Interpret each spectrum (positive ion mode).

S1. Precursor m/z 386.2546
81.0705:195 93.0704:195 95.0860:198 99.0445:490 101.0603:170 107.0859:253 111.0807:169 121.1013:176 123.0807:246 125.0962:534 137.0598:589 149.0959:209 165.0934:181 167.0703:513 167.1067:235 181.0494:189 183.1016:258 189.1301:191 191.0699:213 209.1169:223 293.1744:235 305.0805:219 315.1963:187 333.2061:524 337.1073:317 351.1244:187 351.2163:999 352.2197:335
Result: Ranked ion formulas (unconfirmed): C20H36NO6+ (86% of fragment height). Under C20H36NO6+: assigned ions: 351.2163 C20H31O5+, 333.2061 C20H29O4+, 315.1963 C20H27O3+, 293.1744 C17H25O4+, 209.1169 C12H17O3+, 191.0699 C11H11O3+, 183.1016 C10H15O3+, 181.0494 C9H9O4+, 167.1067 C10H15O2+, 167.0703 C9H11O3+, 149.0959 C10H13O+, 137.0598 C8H9O2+, 121.1013 C9H13+, 111.0807 C7H11O+, 107.0859 C8H11+, 101.0603 C5H9O2+, 99.0445 C5H7O2+, 95.0860 C7H11+, 93.0704 C7H9+, 81.0705 C6H9+. Retention 3.7 min.

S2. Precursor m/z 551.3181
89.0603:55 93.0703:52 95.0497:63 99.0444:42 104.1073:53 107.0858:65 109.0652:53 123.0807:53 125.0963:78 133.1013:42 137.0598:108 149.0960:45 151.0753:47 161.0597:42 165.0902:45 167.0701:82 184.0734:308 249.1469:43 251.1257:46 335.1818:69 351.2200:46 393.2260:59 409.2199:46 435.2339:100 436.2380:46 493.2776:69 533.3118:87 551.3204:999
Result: Fragments with one fitting formula: 133.1013 C10H13+, 109.0652 C7H9O+, 107.0858 C8H11+, 104.1073 C5H14NO+, 99.0444 C5H7O2+, 95.0497 C6H7O+, 93.0703 C7H9+, 89.0603 C4H9O2+. Retention 3.7 min.

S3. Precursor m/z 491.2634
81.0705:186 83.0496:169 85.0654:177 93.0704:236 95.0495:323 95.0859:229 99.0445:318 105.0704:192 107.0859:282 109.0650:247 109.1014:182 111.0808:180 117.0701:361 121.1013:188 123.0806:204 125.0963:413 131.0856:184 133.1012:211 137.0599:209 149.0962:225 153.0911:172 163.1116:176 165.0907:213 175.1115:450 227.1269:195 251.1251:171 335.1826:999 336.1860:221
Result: Fragments with one fitting formula: 149.0962 C10H13O+, 133.1012 C10H13+, 131.0856 C10H11+, 121.1013 C9H13+, 117.0701 C9H9+, 111.0808 C7H11O+, 109.1014 C8H13+, 109.0650 C7H9O+, 107.0859 C8H11+, 105.0704 C8H9+, 99.0445 C5H7O2+, 95.0859 C7H11+, 95.0495 C6H7O+, 93.0704 C7H9+, 85.0654 C5H9O+, 83.0496 C5H7O+, 81.0705 C6H9+. Retention 3.9 min.

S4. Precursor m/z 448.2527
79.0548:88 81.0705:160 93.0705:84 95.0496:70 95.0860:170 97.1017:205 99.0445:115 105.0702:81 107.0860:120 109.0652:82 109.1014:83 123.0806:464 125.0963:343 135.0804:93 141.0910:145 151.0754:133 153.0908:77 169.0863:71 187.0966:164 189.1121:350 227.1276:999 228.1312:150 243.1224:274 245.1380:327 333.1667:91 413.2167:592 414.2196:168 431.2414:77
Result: Ion formula probably C21H38NO9+. Retention 3.8 min.
Peak assignments: 79.0548 = C6H7+; 81.0705 = C6H9+; 93.0705 = C7H9+; 95.0496 = C6H7O+; 95.0860 = C7H11+; 97.1017 = C7H13+; 99.0445 = C5H7O2+; 105.0702 = C8H9+; 107.0860 = C8H11+; 109.0652 = C7H9O+; 109.1014 = C8H13+; 135.0804 = C9H11O+; 141.0910 = C8H13O2+; 151.0754 = C9H11O2+; 153.0908 = C9H13O2+; 169.0863 = C9H13O3+; 187.0966 = C9H15O4+; 189.1121 = C9H17O4+; 227.1276 = C12H19O4+; 243.1224 = C12H19O5+; 245.1380 = C12H21O5+; 413.2167 = C21H33O8+ (H2O + NH3 lost)

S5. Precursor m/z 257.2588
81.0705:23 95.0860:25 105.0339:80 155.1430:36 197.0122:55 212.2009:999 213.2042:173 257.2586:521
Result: [M+H]+ of C15H32N2O, probably N-[3-(dimethylamino)propyl]decanamide, CCCCCCCCCC(=O)NCCCN(C)C. Estimated probability 0.78. Retention 3.7 min.
Peak assignments: 212.2009 = C13H26NO+ (C2H7N lost); 257.2586 = C15H33N2O+ precursor
Candidates for C15H32N2O [M+H]+, with the chance of each: N-[3-(dimethylamino)propyl]decanamide, CCCCCCCCCC(=O)NCCCN(C)C (78%); not listed (22%)

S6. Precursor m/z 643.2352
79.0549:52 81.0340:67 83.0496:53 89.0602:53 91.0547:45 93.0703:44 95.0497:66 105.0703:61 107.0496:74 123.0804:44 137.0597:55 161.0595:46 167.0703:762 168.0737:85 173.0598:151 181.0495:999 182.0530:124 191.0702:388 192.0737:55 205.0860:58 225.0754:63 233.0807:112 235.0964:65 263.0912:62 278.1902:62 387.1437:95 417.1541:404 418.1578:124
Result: C33H39O13+; most likely C33H38O13 as [M+H]+. No structure assigned. Estimated probability 0.90. Retention 3.8 min.
Peak assignments: 79.0549 = C6H7+; 81.0340 = C5H5O+; 83.0496 = C5H7O+; 89.0602 = C4H9O2+; 91.0547 = C7H7+; 93.0703 = C7H9+; 95.0497 = C6H7O+; 105.0703 = C8H9+; 107.0496 = C7H7O+; 137.0597 = C8H9O2+; 161.0595 = C10H9O2+; 167.0703 = C9H11O3+; 173.0598 = C11H9O2+; 181.0495 = C9H9O4+; 191.0702 = C11H11O3+; 205.0860 = C12H13O3+; 225.0754 = C11H13O5+; 233.0807 = C13H13O4+; 235.0964 = C13H15O4+; 263.0912 = C14H15O5+; 387.1437 = C21H23O7+; 417.1541 = C22H25O8+

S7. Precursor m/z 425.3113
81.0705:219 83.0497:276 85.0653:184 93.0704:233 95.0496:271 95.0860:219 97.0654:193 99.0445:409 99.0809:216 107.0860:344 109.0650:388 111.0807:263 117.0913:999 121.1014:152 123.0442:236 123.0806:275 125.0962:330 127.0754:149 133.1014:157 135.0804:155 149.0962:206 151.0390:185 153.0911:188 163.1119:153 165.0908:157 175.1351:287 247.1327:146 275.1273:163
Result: Ion formula probably C21H45O8+. Another ion of the same compound would help confirm this. Estimated probability 0.89. Retention 3.6 min.
Peak assignments: 81.0705 = C6H9+; 83.0497 = C5H7O+; 85.0653 = C5H9O+; 93.0704 = C7H9+; 95.0496 = C6H7O+; 95.0860 = C7H11+; 97.0654 = C6H9O+; 99.0445 = C5H7O2+; 99.0809 = C6H11O+; 107.0860 = C8H11+; 109.0650 = C7H9O+; 111.0807 = C7H11O+; 117.0913 = C6H13O2+; 121.1014 = C9H13+; 123.0442 = C7H7O2+; 127.0754 = C7H11O2+; 133.1014 = C10H13+; 135.0804 = C9H11O+; 149.0962 = C10H13O+; 151.0390 = C8H7O3+; 153.0911 = C9H13O2+; 163.1119 = C11H15O+; 165.0908 = C10H13O2+

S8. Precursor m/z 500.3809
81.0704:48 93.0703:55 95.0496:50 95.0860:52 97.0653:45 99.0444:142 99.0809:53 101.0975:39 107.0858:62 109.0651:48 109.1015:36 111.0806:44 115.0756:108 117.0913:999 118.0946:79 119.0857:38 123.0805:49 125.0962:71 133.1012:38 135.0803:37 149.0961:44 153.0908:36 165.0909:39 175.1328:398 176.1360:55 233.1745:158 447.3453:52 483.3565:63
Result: [M+NH4]+ of C24H50O9; a weak lead is PPG (8), CC(O)COC(C)COC(C)COC(C)COC(C)COC(C)COC(C)COC(C)CO or something close to it. Estimated probability 0.57. Retention 3.9 min.
Peak assignments: 81.0704 = C6H9+; 93.0703 = C7H9+; 95.0496 = C6H7O+; 95.0860 = C7H11+; 97.0653 = C6H9O+; 99.0444 = C5H7O2+; 99.0809 = C6H11O+; 107.0858 = C8H11+; 109.0651 = C7H9O+; 111.0806 = C7H11O+; 115.0756 = C6H11O2+; 117.0913 = C6H13O2+; 149.0961 = C10H13O+; 175.1328 = C9H19O3+; 233.1745 = C12H25O4+
Candidates for C24H50O9 [M+NH4]+, with the chance of each: PPG (8), CC(O)COC(C)COC(C)COC(C)COC(C)COC(C)COC(C)COC(C)CO (22%); CC(O)COC(C)COC(C)COC(C)COCC(C)OCC(C)OCC(C)OCC(C)O (4%); OCCCOCCCOCCCOCCCOCCCOCCCOCCCOCCCO (3%); not listed (71%)

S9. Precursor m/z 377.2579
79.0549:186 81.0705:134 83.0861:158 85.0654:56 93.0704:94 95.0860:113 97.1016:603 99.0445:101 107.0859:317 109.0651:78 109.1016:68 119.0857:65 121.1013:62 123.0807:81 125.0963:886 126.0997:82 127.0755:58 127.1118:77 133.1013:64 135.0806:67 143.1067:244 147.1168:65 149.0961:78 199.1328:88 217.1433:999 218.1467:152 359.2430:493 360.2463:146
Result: Fragments with one fitting formula: 149.0961 C10H13O+, 147.1168 C11H15+, 143.1067 C8H15O2+, 135.0806 C9H11O+, 133.1013 C10H13+, 127.1118 C8H15O+, 127.0755 C7H11O2+, 121.1013 C9H13+, 119.0857 C9H11+, 109.1016 C8H13+, 109.0651 C7H9O+, 107.0859 C8H11+, 99.0445 C5H7O2+, 97.1016 C7H13+, 95.0860 C7H11+, 93.0704 C7H9+, 85.0654 C5H9O+, 83.0861 C6H11+, 81.0705 C6H9+, 79.0549 C6H7+. Retention 3.6 min.

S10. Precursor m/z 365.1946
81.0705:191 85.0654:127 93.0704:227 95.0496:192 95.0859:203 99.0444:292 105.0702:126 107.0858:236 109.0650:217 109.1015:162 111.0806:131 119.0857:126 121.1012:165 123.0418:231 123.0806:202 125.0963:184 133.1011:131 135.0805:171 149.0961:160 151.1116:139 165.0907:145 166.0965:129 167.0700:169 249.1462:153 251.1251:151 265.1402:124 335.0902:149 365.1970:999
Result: Ion formula probably C20H29O6+. Estimated probability 0.74. Retention 3.9 min.
Peak assignments: 81.0705 = C6H9+; 85.0654 = C5H9O+; 93.0704 = C7H9+; 95.0496 = C6H7O+; 95.0859 = C7H11+; 99.0444 = C5H7O2+; 105.0702 = C8H9+; 107.0858 = C8H11+; 109.0650 = C7H9O+; 109.1015 = C8H13+; 111.0806 = C7H11O+; 119.0857 = C9H11+; 121.1012 = C9H13+; 133.1011 = C10H13+; 135.0805 = C9H11O+; 149.0961 = C10H13O+; 151.1116 = C10H15O+; 165.0907 = C10H13O2+; 167.0700 = C9H11O3+; 365.1970 = C20H29O6+ precursor

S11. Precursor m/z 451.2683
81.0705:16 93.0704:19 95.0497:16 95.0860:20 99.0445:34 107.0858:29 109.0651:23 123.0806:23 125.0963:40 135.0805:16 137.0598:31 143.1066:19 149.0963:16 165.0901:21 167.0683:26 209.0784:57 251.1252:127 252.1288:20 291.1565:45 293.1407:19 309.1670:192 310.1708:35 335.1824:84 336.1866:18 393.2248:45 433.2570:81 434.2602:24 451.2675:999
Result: Mass differences fit H2O to 433.2570. Fragments with one fitting formula: 149.0963 C10H13O+, 143.1066 C8H15O2+, 135.0805 C9H11O+, 109.0651 C7H9O+, 107.0858 C8H11+, 99.0445 C5H7O2+, 95.0860 C7H11+, 95.0497 C6H7O+, 93.0704 C7H9+, 81.0705 C6H9+. Ranked ion formulas (unconfirmed): C23H40NaO7+ (81% of fragment height). Retention 3.7 min.

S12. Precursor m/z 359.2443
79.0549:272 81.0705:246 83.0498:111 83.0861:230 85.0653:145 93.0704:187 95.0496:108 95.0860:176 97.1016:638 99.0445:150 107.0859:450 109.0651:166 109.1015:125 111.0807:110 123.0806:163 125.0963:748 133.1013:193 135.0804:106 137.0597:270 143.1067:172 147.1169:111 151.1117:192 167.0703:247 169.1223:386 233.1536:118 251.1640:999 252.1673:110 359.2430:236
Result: Fragments with one fitting formula: 151.1117 C10H15O+, 147.1169 C11H15+, 143.1067 C8H15O2+, 135.0804 C9H11O+, 133.1013 C10H13+, 111.0807 C7H11O+, 109.1015 C8H13+, 109.0651 C7H9O+, 107.0859 C8H11+, 99.0445 C5H7O2+, 97.1016 C7H13+, 95.0860 C7H11+, 95.0496 C6H7O+, 93.0704 C7H9+, 85.0653 C5H9O+, 83.0861 C6H11+, 83.0498 C5H7O+, 81.0705 C6H9+, 79.0549 C6H7+. Ranked ion formulas (unconfirmed): C20H31N4O2+ (95% of fragment height); C19H35O6+ (91% of fragment height). Retention 3.6 min.

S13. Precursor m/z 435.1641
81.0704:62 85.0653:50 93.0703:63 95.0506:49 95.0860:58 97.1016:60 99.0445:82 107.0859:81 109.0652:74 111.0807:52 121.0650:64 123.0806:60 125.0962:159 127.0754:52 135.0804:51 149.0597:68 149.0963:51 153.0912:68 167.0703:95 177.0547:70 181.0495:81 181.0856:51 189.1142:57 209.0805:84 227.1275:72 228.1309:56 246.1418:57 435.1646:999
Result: Ion formula probably C22H27O9+. Another ion of the same compound would help confirm this. Estimated probability 0.69. Retention 3.9 min.
Peak assignments: 81.0704 = C6H9+; 85.0653 = C5H9O+; 93.0703 = C7H9+; 95.0860 = C7H11+; 97.1016 = C7H13+; 99.0445 = C5H7O2+; 107.0859 = C8H11+; 109.0652 = C7H9O+; 111.0807 = C7H11O+; 121.0650 = C8H9O+; 127.0754 = C7H11O2+; 135.0804 = C9H11O+; 149.0597 = C9H9O2+; 149.0963 = C10H13O+; 153.0912 = C9H13O2+; 167.0703 = C9H11O3+; 177.0547 = C10H9O3+; 181.0495 = C9H9O4+; 181.0856 = C10H13O3+; 209.0805 = C11H13O4+; 227.1275 = C12H19O4+; 435.1646 = C22H27O9+ precursor

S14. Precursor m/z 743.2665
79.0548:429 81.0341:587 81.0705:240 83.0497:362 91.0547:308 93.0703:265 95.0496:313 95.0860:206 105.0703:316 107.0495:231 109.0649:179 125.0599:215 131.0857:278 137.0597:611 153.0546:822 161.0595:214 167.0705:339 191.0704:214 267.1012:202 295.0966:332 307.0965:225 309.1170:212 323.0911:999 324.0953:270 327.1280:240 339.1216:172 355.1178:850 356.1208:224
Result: Fragments with one fitting formula: 153.0546 C8H9O3+, 131.0857 C10H11+, 125.0599 C7H9O2+, 109.0649 C7H9O+, 107.0495 C7H7O+, 105.0703 C8H9+, 95.0860 C7H11+, 95.0496 C6H7O+, 93.0703 C7H9+, 91.0547 C7H7+, 83.0497 C5H7O+, 81.0705 C6H9+, 81.0341 C5H5O+, 79.0548 C6H7+. Ranked ion formulas (unconfirmed): C36H43N2O15+ (100% of fragment height). Retention 3.9 min.

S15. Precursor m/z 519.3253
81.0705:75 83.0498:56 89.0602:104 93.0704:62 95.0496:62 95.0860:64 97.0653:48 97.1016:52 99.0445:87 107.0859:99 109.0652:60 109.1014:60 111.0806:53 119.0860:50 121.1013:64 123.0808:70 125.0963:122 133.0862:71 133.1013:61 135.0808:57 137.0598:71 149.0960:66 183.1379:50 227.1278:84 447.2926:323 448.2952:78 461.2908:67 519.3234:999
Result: Fragments with one fitting formula: 135.0808 C9H11O+, 133.1013 C10H13+, 133.0862 C6H13O3+, 121.1013 C9H13+, 119.0860 C9H11+, 111.0806 C7H11O+, 109.1014 C8H13+, 109.0652 C7H9O+, 107.0859 C8H11+, 99.0445 C5H7O2+, 97.1016 C7H13+, 97.0653 C6H9O+, 95.0860 C7H11+, 95.0496 C6H7O+, 93.0704 C7H9+, 89.0602 C4H9O2+, 83.0498 C5H7O+, 81.0705 C6H9+. Retention 4.0 min.

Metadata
Source: Homo sapiens
MS platform: Q Exactive
Preparation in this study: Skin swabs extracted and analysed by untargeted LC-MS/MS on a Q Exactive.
Material: skin swab
Data set: MS Person Group 2
Keywords: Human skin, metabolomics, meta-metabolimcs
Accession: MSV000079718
